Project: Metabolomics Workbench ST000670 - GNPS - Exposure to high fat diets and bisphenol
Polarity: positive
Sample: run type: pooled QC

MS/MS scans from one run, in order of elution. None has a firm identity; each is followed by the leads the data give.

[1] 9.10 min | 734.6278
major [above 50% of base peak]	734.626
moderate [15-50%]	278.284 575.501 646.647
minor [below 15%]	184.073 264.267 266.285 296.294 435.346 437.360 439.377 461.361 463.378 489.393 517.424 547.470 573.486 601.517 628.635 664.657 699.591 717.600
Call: Best ion formula, uncertain: C45H84NO6+.

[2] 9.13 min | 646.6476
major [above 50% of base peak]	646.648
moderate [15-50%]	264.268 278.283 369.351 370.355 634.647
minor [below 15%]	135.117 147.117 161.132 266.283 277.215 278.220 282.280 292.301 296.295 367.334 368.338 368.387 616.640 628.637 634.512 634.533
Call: Best ion formula, uncertain: C43H84NO2+.

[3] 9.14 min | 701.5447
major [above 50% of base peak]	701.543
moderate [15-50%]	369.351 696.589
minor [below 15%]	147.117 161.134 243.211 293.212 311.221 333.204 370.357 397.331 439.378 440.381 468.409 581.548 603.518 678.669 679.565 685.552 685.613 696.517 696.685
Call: C45H74NaO4+; most likely C45H74O4 as [M+Na]+. No structure assigned. Another ion of the same compound would help confirm this.

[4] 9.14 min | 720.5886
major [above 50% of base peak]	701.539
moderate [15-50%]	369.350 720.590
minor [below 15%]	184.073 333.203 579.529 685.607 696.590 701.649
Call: Ion formula C47H78NO4+; adduct and structure open. A better scan would help confirm this. Some main peaks are unassigned, so the spectrum may be mixed.

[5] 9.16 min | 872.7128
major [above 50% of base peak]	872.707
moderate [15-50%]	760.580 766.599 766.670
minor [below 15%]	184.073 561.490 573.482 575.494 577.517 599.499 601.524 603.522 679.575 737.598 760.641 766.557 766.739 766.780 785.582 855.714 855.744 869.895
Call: Best ion formula, uncertain: C50H99NO8P+. A better scan would help confirm this.

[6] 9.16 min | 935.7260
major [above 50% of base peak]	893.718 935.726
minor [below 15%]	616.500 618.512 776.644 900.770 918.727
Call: Best ion formula, uncertain: C57H100NaO8+.

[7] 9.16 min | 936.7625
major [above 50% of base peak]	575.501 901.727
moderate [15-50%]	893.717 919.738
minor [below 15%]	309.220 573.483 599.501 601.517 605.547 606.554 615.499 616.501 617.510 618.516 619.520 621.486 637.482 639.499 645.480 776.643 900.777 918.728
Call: Best ion formula, uncertain: C57H103NNaO7+. Another ion of the same compound would help confirm this.

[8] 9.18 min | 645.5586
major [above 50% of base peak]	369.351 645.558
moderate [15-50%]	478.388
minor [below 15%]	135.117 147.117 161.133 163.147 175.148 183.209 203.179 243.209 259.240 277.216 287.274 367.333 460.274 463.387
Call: A weak lead: CE 18:4, C45H72O2, [M+H]+.

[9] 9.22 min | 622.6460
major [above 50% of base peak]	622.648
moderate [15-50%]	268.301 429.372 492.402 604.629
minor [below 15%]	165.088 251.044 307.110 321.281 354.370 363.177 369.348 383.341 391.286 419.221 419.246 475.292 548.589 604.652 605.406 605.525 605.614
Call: Best ion formula, uncertain: C41H84NO2+.

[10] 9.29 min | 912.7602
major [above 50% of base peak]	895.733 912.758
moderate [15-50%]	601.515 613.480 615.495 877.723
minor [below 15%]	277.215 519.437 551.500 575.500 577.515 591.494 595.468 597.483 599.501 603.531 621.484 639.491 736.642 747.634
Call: Best ion formula, uncertain: C57H102NO7+.

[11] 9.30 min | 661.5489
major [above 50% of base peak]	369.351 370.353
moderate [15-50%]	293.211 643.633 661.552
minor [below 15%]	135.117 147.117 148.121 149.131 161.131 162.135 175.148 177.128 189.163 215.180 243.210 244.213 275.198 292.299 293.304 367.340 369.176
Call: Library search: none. Candidate ion formulas, none certain: C40H73N2O5+, score 0.34. Small ions: 147.117 C11H15+.

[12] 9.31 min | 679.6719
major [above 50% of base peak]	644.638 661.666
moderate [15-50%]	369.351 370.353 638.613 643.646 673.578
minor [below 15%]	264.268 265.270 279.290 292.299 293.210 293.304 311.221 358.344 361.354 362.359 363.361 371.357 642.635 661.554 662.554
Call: Reads as inorganic or metal-containing ion. A better scan would help confirm this.

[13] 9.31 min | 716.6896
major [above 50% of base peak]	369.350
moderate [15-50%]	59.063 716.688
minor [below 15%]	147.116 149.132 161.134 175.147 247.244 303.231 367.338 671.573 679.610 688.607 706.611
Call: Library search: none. Candidate ion formulas, none certain: C47H90NO3+, score 0.58.

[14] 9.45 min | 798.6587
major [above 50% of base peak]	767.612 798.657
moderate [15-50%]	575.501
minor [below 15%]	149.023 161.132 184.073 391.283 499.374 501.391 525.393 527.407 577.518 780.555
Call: Best ion formula, uncertain: C50H88NO6+. A better scan would help confirm this.

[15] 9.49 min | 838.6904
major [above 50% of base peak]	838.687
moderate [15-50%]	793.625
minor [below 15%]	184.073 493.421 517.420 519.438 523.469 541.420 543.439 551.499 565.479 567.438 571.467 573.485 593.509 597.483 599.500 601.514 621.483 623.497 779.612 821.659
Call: Ion formula C53H92NO6+; adduct and structure open.

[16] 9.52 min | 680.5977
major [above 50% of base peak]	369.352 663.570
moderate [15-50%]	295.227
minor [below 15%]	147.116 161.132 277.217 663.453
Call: [M+NH4]+ of C45H74O3; a weak lead is CCCc1oc(CCCCCCCCC(=O)OC2CCC3(C)C(=CCC4C3CCC3(C)C(C(C)CCCC(C)C)CCC43)C2)c(C)c1C or something close to it. Likely class: Steroids and steroid derivatives.
Chance of each structure for C45H74O3 [M+NH4]+: 0.14 CCCCCc1oc(CCCCCCC(=O)OC2CCC3(C)C(=CCC4C3CCC3(C)C(C(C)CCCC(C)C)CCC43)C2)c(C)c1C | 0.10 CCCc1oc(CCCCCCCCC(=O)OC2CCC3(C)C(=CCC4C3CCC3(C)C(C(C)CCCC(C)C)CCC43)C2)c(C)c1C | 0.76 none of these

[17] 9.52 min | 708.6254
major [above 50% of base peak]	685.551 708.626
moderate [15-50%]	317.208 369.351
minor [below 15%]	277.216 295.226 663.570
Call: C47H82NO3+; most likely C47H78O3 as [M+NH4]+. No structure assigned.

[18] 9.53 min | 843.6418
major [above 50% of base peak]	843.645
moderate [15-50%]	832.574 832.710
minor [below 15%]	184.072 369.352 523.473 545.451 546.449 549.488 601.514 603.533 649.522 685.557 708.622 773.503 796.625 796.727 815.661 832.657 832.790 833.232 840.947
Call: Ion formula C53H88NaO6+; adduct and structure open. Another ion of the same compound would help confirm this.

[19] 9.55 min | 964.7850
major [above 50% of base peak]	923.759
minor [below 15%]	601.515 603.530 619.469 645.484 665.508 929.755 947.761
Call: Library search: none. No formula scored well. Precursor loses NH3 to 947.761, H2O + NH3 to 929.755.

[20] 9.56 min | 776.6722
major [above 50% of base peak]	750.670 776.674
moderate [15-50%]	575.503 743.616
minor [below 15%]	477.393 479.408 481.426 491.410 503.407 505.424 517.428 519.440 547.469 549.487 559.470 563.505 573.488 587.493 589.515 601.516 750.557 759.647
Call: C48H90NO6+; most likely C48H86O6 as [M+NH4]+. No structure assigned.

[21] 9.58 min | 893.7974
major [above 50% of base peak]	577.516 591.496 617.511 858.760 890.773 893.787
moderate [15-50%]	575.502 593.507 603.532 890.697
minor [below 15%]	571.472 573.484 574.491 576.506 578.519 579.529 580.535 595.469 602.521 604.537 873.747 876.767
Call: Best ion formula, uncertain: C55H106NO7+. The selected precursor is its M+1 isotope peak.

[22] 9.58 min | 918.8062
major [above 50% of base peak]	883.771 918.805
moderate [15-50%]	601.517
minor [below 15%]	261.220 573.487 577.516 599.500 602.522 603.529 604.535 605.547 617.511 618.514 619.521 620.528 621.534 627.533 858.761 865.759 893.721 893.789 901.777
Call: Best ion formula, uncertain: C57H108NO7+.
